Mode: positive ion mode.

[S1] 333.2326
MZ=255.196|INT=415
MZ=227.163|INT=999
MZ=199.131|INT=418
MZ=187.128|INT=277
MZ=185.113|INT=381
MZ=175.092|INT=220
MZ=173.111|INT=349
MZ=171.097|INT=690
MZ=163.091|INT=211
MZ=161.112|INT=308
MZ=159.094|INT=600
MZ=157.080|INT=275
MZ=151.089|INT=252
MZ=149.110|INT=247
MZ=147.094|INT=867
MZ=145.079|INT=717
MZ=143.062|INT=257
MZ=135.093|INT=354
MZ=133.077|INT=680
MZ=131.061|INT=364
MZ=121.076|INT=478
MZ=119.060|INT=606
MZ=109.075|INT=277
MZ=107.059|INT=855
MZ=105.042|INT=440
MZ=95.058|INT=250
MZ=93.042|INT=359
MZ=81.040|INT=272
By mass alone: 121.076 C7H9N2+, 119.060 C7H7N2+. Formula: undetermined. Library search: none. It comes off at 6.3 min.

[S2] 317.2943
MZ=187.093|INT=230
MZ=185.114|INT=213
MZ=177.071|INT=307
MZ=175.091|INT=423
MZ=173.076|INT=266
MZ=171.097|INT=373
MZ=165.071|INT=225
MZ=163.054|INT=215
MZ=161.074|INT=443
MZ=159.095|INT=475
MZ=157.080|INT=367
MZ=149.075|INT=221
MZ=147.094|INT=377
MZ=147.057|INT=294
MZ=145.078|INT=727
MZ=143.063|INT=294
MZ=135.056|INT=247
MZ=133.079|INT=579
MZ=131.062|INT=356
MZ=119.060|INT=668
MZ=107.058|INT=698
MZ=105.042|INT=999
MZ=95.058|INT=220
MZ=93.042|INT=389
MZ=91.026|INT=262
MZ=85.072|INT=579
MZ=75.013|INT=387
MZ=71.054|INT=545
By mass alone: 119.060 C7H7N2+. Formula: undetermined. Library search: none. It comes off at 6.6 min.

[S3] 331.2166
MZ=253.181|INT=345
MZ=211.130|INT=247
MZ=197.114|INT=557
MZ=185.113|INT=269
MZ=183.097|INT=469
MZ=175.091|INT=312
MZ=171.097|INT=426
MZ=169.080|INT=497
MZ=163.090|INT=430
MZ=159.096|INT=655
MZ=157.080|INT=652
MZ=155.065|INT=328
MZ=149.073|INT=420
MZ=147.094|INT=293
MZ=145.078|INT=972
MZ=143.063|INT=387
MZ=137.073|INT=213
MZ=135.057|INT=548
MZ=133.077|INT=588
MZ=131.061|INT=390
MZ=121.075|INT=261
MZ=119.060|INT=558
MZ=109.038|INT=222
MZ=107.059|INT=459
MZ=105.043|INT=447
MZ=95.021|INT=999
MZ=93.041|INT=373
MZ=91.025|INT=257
By mass alone: 131.061 C8H7N2+, 119.060 C7H7N2+. Formula: undetermined. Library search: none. It comes off at 6.4 min.

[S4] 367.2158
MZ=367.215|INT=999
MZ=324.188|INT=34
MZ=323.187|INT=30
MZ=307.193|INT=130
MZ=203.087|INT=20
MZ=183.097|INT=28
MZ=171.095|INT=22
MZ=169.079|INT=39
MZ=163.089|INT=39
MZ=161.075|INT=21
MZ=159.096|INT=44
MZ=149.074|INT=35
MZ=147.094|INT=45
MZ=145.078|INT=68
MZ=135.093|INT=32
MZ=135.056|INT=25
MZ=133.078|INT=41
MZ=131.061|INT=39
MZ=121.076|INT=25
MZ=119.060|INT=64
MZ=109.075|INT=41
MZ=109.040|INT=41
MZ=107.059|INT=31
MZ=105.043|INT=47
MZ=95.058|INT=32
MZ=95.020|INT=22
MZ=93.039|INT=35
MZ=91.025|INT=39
By mass alone: 121.076 C7H9N2+, 109.040 C5H5N2O+. Formula: undetermined. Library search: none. It comes off at 6.4 min.

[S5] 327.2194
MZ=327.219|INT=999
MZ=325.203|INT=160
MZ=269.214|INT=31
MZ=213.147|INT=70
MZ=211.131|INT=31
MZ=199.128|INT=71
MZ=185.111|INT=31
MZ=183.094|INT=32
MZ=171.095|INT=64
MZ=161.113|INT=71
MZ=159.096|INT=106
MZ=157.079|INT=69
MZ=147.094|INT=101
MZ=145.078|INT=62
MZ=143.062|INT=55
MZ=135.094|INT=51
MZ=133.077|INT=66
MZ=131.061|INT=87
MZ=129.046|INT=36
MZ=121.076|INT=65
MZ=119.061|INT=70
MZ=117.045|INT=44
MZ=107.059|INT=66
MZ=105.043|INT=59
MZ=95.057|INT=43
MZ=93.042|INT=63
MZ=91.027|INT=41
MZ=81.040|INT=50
By mass alone: 121.076 C7H9N2+, 119.061 C7H7N2+, 117.045 C7H5N2+. Formula: undetermined. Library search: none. It comes off at 6.1 min.

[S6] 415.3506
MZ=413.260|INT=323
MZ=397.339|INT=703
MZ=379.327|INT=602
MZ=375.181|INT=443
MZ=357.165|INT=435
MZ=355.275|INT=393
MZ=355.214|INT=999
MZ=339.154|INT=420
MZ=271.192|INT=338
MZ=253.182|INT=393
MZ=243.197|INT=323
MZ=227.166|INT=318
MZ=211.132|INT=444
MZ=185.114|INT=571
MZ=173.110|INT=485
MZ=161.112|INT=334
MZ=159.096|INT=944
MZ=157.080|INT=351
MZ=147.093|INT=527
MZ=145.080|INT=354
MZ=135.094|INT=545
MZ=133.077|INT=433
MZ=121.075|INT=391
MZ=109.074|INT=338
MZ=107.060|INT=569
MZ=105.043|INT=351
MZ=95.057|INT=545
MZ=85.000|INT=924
Losses from the precursor: H2O to 397.339. By mass alone: 107.060 C6H7N2+. Formula: undetermined. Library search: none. It comes off at 6.2 min.

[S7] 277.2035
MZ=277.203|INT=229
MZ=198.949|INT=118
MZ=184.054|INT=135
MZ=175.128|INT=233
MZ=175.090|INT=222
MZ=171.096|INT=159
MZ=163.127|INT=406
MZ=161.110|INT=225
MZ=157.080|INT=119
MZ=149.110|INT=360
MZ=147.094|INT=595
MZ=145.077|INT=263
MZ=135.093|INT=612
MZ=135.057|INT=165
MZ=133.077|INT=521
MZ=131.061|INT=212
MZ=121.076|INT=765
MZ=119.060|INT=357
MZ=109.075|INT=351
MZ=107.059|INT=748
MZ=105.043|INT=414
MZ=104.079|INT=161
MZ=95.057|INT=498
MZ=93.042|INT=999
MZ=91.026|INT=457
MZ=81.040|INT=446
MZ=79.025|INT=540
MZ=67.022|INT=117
By mass alone: 121.076 C7H9N2+, 119.060 C7H7N2+. Formula: undetermined. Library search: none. It comes off at 6.4 min.

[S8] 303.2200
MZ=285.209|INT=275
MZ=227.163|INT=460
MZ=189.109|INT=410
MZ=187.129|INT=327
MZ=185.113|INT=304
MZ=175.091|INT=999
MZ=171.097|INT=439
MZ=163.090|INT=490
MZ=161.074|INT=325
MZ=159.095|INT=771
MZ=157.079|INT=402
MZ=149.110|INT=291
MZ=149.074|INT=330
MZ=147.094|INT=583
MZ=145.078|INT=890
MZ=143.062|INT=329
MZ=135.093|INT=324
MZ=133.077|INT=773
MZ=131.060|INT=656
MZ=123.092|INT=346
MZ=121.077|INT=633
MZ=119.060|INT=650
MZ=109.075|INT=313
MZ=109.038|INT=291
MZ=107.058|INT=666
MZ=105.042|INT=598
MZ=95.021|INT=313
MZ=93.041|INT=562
Losses from the precursor: H2O to 285.209. By mass alone: 123.092 C7H11N2+, 121.077 C7H9N2+. Formula: undetermined. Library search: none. It comes off at 6.5 min.

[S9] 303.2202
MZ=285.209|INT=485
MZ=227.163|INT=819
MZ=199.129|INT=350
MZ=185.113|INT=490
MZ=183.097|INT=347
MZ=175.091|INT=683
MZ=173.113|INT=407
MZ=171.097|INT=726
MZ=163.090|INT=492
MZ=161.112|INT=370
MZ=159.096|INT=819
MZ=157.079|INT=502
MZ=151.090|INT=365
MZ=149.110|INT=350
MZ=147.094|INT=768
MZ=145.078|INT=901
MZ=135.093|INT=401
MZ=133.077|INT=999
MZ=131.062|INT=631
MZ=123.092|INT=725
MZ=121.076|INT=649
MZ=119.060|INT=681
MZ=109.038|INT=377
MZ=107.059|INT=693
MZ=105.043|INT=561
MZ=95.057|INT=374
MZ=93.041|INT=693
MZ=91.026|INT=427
Losses from the precursor: H2O to 285.209. By mass alone: 123.092 C7H11N2+. Formula: undetermined. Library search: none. It comes off at 6.2 min.

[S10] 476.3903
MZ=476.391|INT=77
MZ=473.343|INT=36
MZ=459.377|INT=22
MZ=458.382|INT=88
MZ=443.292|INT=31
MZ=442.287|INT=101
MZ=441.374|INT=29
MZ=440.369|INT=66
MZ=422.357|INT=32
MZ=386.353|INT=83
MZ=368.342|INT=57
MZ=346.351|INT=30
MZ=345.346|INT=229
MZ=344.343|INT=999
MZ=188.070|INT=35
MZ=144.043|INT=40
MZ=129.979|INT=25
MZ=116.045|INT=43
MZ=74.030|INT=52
Candidate ion formulas, none certain: C33H50NO+ (25% of fragment height). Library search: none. It comes off at 6.2 min.

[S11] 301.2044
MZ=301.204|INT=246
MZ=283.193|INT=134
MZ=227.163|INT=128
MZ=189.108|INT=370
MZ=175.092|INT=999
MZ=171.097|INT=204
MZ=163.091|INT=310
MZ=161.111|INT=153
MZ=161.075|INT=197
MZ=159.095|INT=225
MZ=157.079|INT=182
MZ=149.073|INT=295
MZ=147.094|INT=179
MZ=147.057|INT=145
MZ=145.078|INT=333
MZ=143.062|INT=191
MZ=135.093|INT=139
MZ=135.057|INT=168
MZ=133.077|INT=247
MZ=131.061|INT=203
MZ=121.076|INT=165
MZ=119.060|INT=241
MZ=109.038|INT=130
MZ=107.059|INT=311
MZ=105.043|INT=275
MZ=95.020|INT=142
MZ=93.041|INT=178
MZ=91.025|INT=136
Losses from the precursor: H2O to 283.193. By mass alone: 121.076 C7H9N2+. Formula: undetermined. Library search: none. It comes off at 6.6 min.

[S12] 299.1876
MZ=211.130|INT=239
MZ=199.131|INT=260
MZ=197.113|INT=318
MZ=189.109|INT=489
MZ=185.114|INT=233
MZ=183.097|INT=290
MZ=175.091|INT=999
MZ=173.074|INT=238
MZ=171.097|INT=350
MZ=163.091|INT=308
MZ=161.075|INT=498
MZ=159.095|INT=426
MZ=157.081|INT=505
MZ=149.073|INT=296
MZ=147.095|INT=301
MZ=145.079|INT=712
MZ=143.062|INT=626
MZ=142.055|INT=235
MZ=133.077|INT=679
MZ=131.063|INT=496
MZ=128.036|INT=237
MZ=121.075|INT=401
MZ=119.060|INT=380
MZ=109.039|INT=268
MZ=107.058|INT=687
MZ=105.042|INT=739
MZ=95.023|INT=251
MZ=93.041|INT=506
Formula: undetermined. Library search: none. It comes off at 6.4 min.

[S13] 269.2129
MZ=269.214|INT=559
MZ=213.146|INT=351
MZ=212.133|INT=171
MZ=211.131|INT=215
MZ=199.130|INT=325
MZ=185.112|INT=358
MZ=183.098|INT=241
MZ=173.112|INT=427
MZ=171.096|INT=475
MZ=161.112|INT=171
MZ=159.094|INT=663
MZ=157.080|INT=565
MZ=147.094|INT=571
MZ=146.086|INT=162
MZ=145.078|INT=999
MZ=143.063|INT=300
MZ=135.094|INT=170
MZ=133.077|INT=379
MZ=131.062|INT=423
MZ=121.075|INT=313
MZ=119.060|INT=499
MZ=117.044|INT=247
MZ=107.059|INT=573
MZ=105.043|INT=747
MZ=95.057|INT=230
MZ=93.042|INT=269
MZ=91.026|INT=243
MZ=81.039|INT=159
Formula: undetermined. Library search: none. It comes off at 6.6 min.

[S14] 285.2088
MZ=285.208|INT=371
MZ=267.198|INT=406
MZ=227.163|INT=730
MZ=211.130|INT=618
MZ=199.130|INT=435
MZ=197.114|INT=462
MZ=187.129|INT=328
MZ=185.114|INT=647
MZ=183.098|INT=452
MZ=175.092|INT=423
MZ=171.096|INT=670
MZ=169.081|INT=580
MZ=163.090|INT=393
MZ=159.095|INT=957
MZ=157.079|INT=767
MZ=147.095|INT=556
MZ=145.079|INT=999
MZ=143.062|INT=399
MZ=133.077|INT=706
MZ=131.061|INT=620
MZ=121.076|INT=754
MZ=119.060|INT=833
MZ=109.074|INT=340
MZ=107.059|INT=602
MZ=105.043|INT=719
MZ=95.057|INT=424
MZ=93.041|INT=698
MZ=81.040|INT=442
Losses from the precursor: H2O to 267.198. By mass alone: 121.076 C7H9N2+. Formula: undetermined. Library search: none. It comes off at 6.1 min.

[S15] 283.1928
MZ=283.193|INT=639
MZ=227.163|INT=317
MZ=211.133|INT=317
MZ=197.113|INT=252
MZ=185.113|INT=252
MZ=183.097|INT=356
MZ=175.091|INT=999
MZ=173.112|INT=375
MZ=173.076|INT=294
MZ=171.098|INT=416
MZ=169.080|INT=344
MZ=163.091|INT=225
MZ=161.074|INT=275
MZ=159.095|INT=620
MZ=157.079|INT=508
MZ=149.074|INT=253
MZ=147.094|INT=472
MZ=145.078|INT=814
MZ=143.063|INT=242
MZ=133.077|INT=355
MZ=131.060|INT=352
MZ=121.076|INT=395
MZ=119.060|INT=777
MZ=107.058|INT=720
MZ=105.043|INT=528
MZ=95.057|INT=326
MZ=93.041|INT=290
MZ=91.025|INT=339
By mass alone: 131.060 C8H7N2+, 121.076 C7H9N2+, 119.060 C7H7N2+. Formula: undetermined. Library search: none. It comes off at 6.7 min.

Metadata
Source: Sarcophyton glaucum
Instrument: maXis
Material: soft coral crude extract
Setting: Turtle Cove
Extract: dichloromethane-methanol (1:1)
Strain: S. glaucum clade D
Latitude and longitude as deposited: 7.08 N, 134.26 E
Method: C18 reverse phase, ESI positive, maXis
Data set: Sarcophyton coral samples from Palau
Repository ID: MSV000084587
